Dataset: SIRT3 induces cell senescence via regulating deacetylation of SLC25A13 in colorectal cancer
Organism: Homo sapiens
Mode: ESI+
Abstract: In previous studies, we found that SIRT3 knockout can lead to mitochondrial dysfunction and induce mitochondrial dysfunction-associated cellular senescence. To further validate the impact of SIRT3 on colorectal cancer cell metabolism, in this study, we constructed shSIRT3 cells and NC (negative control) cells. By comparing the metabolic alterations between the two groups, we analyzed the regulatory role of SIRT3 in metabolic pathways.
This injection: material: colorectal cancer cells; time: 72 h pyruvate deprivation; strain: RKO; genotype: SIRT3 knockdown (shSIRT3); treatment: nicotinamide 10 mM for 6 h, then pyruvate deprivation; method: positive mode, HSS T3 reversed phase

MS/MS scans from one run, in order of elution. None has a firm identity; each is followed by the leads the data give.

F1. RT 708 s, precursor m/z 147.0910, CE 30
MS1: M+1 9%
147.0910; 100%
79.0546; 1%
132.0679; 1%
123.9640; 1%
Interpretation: Likely formula C9H10N2 ([M+H]+, ion C9H11N2+). (p = 0.84).
Chance of each structure for C9H10N2 [M+H]+: Dimethylbenzimidazole, Cc1cc2nc[nH]c2cc1C 17%; 2,6-dimethyl-1H-benzimidazole, Cc1ccc2nc(C)[nH]c2c1 17%; 2,4-dimethyl-1H-benzimidazole, Cc1nc2c(C)cccc2[nH]1 4%; 1,2-dimethylbenzimidazole, Cc1nc2ccccc2n1C 3%; not listed 59%
Fragment ions: 79.0546 C6H7+ loss of C3H4N2; 132.0679 C8H8N2+•; 147.0910 C9H11N2+ precursor

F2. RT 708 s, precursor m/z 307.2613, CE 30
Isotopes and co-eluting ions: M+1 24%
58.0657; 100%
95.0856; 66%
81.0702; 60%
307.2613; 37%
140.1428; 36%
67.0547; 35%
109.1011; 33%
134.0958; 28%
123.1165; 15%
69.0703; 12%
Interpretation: Composition C20H35O2+; not identified further. (p = 0.99).
Fragment ions: 67.0547 C5H7+; 69.0703 C5H9+; 81.0702 C6H9+; 95.0856 C7H11+; 109.1011 C8H13+; 123.1165 C9H15+; 307.2613 C20H35O2+ precursor

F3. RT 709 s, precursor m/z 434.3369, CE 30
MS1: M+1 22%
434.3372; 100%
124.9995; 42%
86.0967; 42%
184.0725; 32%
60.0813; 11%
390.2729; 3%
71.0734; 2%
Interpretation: Likely formula C23H48NO4P ([M+H]+, ion C23H49NO4P+). Class: Organonitrogen compounds. (p = 0.82).
Chance of each structure for C23H48NO4P [M+H]+: oleylphosphocholine, CCCCCCCCC=CCCCCCCCCOP(=O)([O-])OCC[N+](C)(C)C 30%; not listed 70%
Fragment ions: 60.0813 C3H10N+; 86.0967 C5H12N+; 124.9995 C2H6O4P+; 184.0725 C5H15NO4P+; 434.3372 C23H49NO4P+ precursor
